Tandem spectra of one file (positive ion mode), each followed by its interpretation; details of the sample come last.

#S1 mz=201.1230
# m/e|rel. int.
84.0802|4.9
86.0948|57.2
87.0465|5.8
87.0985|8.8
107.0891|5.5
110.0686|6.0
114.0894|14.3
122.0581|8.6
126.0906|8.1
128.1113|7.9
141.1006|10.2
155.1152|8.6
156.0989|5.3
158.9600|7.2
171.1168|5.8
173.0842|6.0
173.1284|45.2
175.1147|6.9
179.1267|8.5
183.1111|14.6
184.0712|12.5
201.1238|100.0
The ion is C9H17N2O3+. RT = 38 s

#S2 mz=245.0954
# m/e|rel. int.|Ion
84.0436|4.3|C4H6NO+
84.0796|10.8|C5H10N+
86.0961|12.0|C5H12N+
87.0543|4.1|C3H7N2O+
98.0581|4.0|
101.1093|4.0|
110.0699|4.0|
112.0850|3.5|
120.0807|5.2|
125.0705|20.4|C6H9N2O+
127.0861|4.4|C6H11N2O+
129.0995|10.8|
141.0985|4.4|
147.1147|4.8|
166.0843|4.5|
181.0962|100.0|C9H13N2O2+ (loss of CH4OS)
182.0971|9.2|
187.1075|3.6|
200.1376|4.0|
212.0888|6.2|
213.0981|4.2|
245.0924|6.7|precursor
C10H17N2O3S+; most likely C10H16N2O3S as [M+H]+. No structure assigned. A better scan would help confirm this. Estimated probability 0.71. RT = 32 s.
Ranked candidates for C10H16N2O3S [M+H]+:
  Cyclo(L-Pro-OMet), C[S+]([O-])CCC1NC(=O)C2CCCN2C1=O, p=0.14
  not listed, p=0.86

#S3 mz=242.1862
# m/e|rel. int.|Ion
84.0792|9.4|
85.0392|3.3|C3H5N2O+
86.0957|7.3|C5H12N+
112.0743|3.9|C6H10NO+
113.0342|1.2|
113.1061|5.4|C6H13N2+
120.0777|0.9|
129.1002|2.1|
141.1019|14.3|C7H13N2O+
142.1036|1.2|
152.1438|3.4|
169.0955|2.1|
170.1041|1.6|
180.1395|1.0|
197.1649|7.7|C11H21N2O+ (loss of CH3NO)
198.1676|0.8|
225.1594|75.3|C12H21N2O2+ (loss of NH3)
226.1599|8.4|
242.1864|100.0|precursor
C12H24N3O2+; most likely C12H23N3O2 as [M+H]+. No structure assigned. Estimated probability 0.74. RT = 35 s.
Ranked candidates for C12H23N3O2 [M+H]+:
  3-(4-aminobutyl)-6-(2-methylpropyl)piperazine-2,5-dione, CC(C)CC1NC(=O)C(CCCCN)NC1=O, p=0.40
  3-(4-aminobutyl)-6-[(2S)-butan-2-yl]piperazine-2,5-dione, CCC(C)C1NC(=O)C(CCCCN)NC1=O (in silico), p=0.10
  not listed, p=0.50

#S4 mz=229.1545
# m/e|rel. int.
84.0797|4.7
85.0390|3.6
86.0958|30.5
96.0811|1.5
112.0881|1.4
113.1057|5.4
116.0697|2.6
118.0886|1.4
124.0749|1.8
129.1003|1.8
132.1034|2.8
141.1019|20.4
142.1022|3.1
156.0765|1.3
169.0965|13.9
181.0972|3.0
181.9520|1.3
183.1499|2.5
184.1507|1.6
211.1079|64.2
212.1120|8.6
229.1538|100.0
C11H21N2O3+; most likely C11H20N2O3 as [M+H]+. No structure assigned. RT = 42 s

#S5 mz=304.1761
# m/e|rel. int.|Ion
84.0793|1.6|
86.0586|1.2|
86.0953|2.7|C5H12N+
91.0536|5.5|C7H7+
98.0597|7.9|C5H8NO+
119.0722|1.1|
120.0788|11.9|
130.0641|2.7|C9H8N+
144.0772|1.5|
170.0943|2.3|
172.1104|3.7|C12H14N+
175.0858|5.3|C10H11N2O+
185.1644|1.5|
200.1060|8.9|C13H14NO+
216.1430|1.1|
217.1331|18.4|C13H17N2O+ (loss of C2H5N3O)
218.1358|1.6|
245.1276|45.6|C14H17N2O2+ (loss of CH5N3)
246.1321|4.7|
287.1501|6.1|
288.1534|1.2|
304.1761|100.0|precursor
[M+H]+ of C15H21N5O2; probably N=C(N)NCCCC1NC(=O)C(Cc2ccccc2)NC1=O or a near isomer. Estimated probability 0.78. RT = 48 s.
Ranked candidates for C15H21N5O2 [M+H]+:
  N=C(N)NCCCC1NC(=O)C(Cc2ccccc2)NC1=O, p=0.78
  not listed, p=0.22

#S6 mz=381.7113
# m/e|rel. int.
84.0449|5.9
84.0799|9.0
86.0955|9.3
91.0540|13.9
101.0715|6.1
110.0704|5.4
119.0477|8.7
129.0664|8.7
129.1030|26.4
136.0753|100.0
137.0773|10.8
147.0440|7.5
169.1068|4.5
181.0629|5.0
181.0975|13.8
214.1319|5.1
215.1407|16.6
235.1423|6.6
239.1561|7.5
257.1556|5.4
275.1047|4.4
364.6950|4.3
Fragments with one fitting formula: 136.0753 C8H10NO+, 110.0704 C5H8N3+, 91.0540 C7H7+, 86.0955 C5H12N+, 84.0799 C5H10N+. No formula scored well. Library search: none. RT = 40 s

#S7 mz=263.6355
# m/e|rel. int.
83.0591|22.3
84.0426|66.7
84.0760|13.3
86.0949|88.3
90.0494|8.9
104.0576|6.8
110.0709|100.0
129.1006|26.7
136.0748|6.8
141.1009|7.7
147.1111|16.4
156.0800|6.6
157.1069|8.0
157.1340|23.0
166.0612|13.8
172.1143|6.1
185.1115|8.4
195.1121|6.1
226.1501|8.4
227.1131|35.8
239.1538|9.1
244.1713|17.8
No formula scored well. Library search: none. RT = 41 s

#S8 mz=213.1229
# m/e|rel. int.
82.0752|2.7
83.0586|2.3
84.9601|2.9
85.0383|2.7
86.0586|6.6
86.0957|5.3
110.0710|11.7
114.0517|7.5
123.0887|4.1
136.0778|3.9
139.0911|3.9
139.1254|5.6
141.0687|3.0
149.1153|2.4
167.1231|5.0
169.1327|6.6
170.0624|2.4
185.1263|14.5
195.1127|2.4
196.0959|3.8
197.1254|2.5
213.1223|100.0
Best ion formula, uncertain: C10H17N2O3+. A better scan would help confirm this. RT = 46 s

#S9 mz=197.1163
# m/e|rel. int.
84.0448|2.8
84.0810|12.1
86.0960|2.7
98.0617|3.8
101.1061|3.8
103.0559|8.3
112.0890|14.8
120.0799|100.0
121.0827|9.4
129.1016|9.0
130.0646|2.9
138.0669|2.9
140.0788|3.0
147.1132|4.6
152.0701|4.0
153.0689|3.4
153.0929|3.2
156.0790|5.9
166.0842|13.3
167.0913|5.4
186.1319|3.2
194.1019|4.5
Fragments with one fitting formula: 129.1016 C6H13N2O+. No formula scored well. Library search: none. RT = 33 s

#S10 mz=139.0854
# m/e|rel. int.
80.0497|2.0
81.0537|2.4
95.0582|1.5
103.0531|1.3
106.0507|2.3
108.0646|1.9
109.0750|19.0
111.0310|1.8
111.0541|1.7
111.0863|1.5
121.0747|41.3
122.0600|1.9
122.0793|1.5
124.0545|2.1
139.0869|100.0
Neutral losses: H2O to 121.0747, CH2O to 109.0750. Fragments with one fitting formula: 109.0750 C6H9N2+. No formula scored well. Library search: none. RT = 46 s

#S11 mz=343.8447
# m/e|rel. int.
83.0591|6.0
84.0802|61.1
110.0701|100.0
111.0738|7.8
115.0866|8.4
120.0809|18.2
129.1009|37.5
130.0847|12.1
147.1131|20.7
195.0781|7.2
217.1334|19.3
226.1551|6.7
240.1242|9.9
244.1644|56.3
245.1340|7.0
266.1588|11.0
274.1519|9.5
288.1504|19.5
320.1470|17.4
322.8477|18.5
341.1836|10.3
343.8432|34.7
Fragments with one fitting formula: 115.0866 C5H11N2O+, 84.0802 C5H10N+. No formula scored well. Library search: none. RT = 38 s

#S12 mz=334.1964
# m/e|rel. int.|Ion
84.0407|6.5|
84.0798|27.1|C5H10N+
86.0581|7.3|
86.0961|34.9|C5H12N+
101.0721|8.8|
110.0680|11.9|
120.0800|24.0|
127.0883|5.2|
129.1023|15.0|C6H13N2O+
130.0473|11.9|
148.0593|6.8|C5H10NO4+
157.1292|8.8|
166.0865|20.8|C9H12NO2+
167.0910|7.3|
169.0955|15.0|C8H13N2O2+
187.1446|100.0|
188.1491|12.0|
215.1385|37.8|C10H19N2O3+
216.1429|8.4|
233.1580|7.7|
273.1450|5.3|
316.1855|22.1|C14H26N3O5+ (loss of H2O)
C14H28N3O6+; most likely C14H27N3O6 as [M+H]+. No structure assigned. A better scan would help confirm this. Estimated probability 0.93. RT = 32 s.
Ranked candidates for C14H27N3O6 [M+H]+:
  Thr-Leu-Thr, CC(C)CC(NC(=O)C(N)C(C)O)C(=O)NC(C(=O)O)C(C)O, p=0.18
  Thr-Ile-Thr, CCC(C)C(NC(=O)C(N)C(C)O)C(=O)NC(C(=O)O)C(C)O, p=0.10
  not listed, p=0.72

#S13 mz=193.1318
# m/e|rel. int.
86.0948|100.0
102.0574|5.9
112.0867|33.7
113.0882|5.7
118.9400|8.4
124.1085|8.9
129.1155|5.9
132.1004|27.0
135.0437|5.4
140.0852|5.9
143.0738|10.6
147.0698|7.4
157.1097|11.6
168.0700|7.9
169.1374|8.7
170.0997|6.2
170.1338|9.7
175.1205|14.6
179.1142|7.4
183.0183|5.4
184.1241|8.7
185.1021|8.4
Neutral losses: H2O to 175.1205, 2 H2O to 157.1097. No formula scored well. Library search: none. RT = 41 s

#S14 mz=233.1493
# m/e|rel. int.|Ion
84.0433|20.7|C4H6NO+
84.0811|17.4|C5H10N+
86.0951|58.7|C5H12N+
107.0481|34.3|C7H7O+
108.0543|9.2|
119.0473|8.9|
120.0835|15.9|
132.0999|46.7|
136.0747|25.4|C8H10NO+ (loss of C2H11NO3)
156.0789|8.7|
159.0902|11.0|
159.1101|7.8|
166.0602|7.1|
169.1299|10.6|
185.0898|10.6|
187.1431|51.6|C9H19N2O2+ (loss of CH2O2)
188.1481|10.1|
207.1060|8.5|
207.1252|7.0|
215.1372|17.9|C10H19N2O3+ (loss of H2O)
227.1078|6.4|
233.1474|100.0|precursor
C10H21N2O4+; most likely C10H20N2O4 as [M+H]+. No structure assigned. Estimated probability 0.77. RT = 36 s

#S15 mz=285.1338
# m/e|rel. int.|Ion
81.0437|1.1|C4H5N2+
82.0516|2.7|
83.0598|2.8|C4H7N2+
86.0948|0.7|
93.0419|0.6|
95.0618|0.7|
110.0700|23.3|C5H8N3+
111.0728|0.8|
120.0802|9.3|
121.0836|0.6|
130.0635|1.0|
138.0638|1.0|
144.0802|0.7|
166.0610|6.0|C7H8N3O2+
212.1177|7.8|C13H14N3+ (loss of C2H3NO2)
240.1160|0.7|
257.1383|9.1|C14H17N4O+ (loss of CO)
258.1430|1.2|
267.1247|0.8|
268.1077|4.1|C15H14N3O2+ (loss of NH3)
269.1109|0.7|
285.1339|100.0|precursor
[M+H]+ of C15H16N4O2; probably CYCLO(-HIS-PHE), O=C1NC(Cc2cnc[nH]2)C(=O)NC1Cc1ccccc1 or a near isomer. Estimated probability 0.71. RT = 48 s.
Ranked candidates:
  CYCLO(-HIS-PHE), O=C1NC(Cc2cnc[nH]2)C(=O)NC1Cc1ccccc1 as [M+H]+, p=0.71
  Phe-his, NC(Cc1ccccc1)C(=O)NC(Cc1cnc[nH]1)C(=O)O as [M+H-H2O]+, p=0.09
  not listed, p=0.20

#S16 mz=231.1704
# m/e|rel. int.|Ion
84.0792|6.9|
85.0824|3.9|
86.0957|100.0|C5H12N+
98.0598|4.6|C5H8NO+
110.0716|6.2|
112.0881|4.6|
120.0780|6.0|
129.1020|17.4|C6H13N2O+
130.0619|5.1|
132.0814|9.1|
132.1006|31.2|C6H14NO2+ (loss of C5H9NO)
144.0839|6.0|
159.0936|5.7|
160.0925|4.0|
166.0829|4.7|
170.0587|10.8|
175.1200|6.9|
185.1653|7.6|
188.0695|5.6|
222.1246|5.0|
223.1348|4.1|
231.1703|37.5|precursor
C11H23N2O3+; most likely C11H22N2O3 as [M+H]+. No structure assigned. Likely class: Carboxylic acids and derivatives. Estimated probability 0.82. RT = 45 s

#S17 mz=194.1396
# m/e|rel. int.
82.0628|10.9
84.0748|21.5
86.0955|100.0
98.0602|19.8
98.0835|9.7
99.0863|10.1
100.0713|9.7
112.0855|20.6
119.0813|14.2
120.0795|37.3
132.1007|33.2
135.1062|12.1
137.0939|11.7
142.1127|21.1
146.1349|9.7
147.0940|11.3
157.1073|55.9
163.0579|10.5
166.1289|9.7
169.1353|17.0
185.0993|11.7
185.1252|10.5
Best ion formula, uncertain: C9H16N5+. Much of the strong signal is not assigned to this ion. RT = 42 s

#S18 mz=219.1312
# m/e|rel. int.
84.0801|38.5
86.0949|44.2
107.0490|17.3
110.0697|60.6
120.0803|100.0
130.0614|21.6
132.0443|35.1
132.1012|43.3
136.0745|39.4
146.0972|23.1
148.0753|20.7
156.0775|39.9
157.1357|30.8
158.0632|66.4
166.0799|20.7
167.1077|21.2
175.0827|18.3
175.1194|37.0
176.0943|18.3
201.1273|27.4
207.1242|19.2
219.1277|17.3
The ion at 110.0697 would be the monomer if this is a proton-bound dimer. No formula scored well. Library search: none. RT = 34 s

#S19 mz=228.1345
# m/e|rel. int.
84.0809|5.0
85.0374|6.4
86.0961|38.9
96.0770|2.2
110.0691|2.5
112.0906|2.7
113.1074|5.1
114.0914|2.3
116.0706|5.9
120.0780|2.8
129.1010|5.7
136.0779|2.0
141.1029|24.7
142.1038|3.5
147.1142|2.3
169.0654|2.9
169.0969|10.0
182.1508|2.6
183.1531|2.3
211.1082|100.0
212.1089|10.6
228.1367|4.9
The ion is C10H18N3O3+. A better scan would help confirm this. RT = 40 s

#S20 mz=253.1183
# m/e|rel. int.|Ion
84.0435|6.6|C4H6NO+
84.0832|11.1|
86.0963|16.4|C5H12N+
103.0515|6.6|
110.0697|7.4|
112.0864|6.0|
120.0798|100.0|
121.0827|10.4|
127.0883|6.1|
129.1007|4.7|
130.1051|6.2|
165.0600|5.2|
166.0858|78.2|C9H12NO2+ (loss of C3H5NO2)
185.1059|10.1|
195.0767|4.8|
195.1138|5.5|
198.1304|4.4|
200.1475|4.4|
207.1150|24.1|
208.1174|9.5|
214.1321|5.2|
235.1094|5.5|
[M+H]+ of C12H16N2O4; probably Ser-phe, NC(CO)C(=O)NC(Cc1ccccc1)C(=O)O or a near isomer. Likely class: Carboxylic acids and derivatives. A better scan would help confirm this. Estimated probability 0.74. RT = 43 s.
Ranked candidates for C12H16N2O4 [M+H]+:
  Ser-phe, NC(CO)C(=O)NC(Cc1ccccc1)C(=O)O, p=0.47
  H-Phe-Ser-OH, NC(Cc1ccccc1)C(=O)NC(CO)C(=O)O, p=0.03
  not listed, p=0.50

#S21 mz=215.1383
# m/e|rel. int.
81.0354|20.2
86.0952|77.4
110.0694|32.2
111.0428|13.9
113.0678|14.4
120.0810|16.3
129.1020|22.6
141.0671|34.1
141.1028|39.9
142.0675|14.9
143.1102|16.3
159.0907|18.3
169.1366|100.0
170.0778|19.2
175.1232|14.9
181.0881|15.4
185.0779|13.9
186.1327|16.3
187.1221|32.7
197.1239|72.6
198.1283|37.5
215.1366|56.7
Best ion formula, uncertain: C10H19N2O3+. RT = 43 s

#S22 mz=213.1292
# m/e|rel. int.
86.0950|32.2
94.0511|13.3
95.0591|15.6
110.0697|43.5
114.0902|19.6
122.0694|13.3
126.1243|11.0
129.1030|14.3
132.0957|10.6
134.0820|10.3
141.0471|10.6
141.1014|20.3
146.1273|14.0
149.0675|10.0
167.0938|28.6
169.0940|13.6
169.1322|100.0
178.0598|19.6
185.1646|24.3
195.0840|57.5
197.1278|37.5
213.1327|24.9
No formula scored well. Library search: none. RT = 41 s

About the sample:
Mass spectrometer: maXis
Study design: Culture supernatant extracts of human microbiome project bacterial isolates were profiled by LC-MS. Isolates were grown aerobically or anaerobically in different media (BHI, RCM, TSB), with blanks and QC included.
Sample metadata: method: C18 reverse phase, positive ESI, maXis Impact HD; run type: blank
Data set: HMP cultures full set
